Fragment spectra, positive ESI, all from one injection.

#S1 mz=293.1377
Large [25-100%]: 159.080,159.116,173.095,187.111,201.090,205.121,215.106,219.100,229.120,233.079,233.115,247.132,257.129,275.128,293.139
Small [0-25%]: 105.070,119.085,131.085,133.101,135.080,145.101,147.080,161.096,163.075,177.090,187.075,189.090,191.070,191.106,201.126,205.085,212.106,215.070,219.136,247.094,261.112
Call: Main product ions: 247.132 C15H19O3+, 187.111 C13H15O+. Composition C16H21O5+; not identified further. RT = 395 s

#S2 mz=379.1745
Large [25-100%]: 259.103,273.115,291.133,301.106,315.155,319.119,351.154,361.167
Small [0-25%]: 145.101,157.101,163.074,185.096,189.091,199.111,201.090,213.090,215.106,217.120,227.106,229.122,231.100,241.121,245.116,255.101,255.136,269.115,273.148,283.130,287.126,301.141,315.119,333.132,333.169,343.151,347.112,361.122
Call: Peaks explained: 333.132 C18H21O6+, 301.106 C17H17O5+, 241.121 C16H17O2+. C20H27O7+; most likely C20H26O7 as [M+H]+. No structure assigned. RT = 398 s

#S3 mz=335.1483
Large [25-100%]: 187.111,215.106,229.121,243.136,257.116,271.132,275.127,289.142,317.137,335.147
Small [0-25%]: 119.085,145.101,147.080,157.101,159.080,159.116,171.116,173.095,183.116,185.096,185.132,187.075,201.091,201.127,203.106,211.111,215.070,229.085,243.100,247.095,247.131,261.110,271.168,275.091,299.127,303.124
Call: Fragments: 317.137 C18H21O5+, 289.142 C17H21O4+, 257.116 C16H17O3+, 229.121 C15H17O2+. C18H23O6+; most likely C18H22O6 as [M+H]+. No structure assigned. RT = 397 s

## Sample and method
Source given for the study: environmental samples
Study design: Interlaboratory comparison of LC-MS/MS analysis of marine dissolved organic matter (PPL solid-phase extracted) and algae extracts. Several labs analysed the same sample set: seawater DOM (M), algae extract (A) and algae-DOM mixtures (A5M, A15M, A45M).
Extract: PPL solid-phase extraction
Material: algae extract 15% in marine DOM
Method: laboratory 16
Dataset: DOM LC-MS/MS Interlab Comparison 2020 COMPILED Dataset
